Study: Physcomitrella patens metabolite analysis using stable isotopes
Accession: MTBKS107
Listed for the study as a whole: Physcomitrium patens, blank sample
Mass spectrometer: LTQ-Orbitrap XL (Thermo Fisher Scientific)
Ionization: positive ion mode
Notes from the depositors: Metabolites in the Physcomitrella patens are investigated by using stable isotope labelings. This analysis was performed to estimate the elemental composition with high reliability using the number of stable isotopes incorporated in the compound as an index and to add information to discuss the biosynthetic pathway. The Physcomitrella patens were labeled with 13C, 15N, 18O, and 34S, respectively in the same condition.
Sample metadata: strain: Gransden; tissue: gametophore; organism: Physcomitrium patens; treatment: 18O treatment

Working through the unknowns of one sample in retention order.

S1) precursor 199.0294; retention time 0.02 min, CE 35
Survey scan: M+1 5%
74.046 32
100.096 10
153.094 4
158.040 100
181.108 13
Likely inorganic or metal-containing ion. A better scan would help confirm this.

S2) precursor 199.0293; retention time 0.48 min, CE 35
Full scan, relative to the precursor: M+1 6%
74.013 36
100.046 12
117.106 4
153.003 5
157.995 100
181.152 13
Likely inorganic or metal-containing ion. A better scan would help confirm this.

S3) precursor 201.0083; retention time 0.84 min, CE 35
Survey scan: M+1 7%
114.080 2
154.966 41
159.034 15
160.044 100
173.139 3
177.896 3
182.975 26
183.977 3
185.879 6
Likely inorganic or metal-containing ion. A better scan would help confirm this.
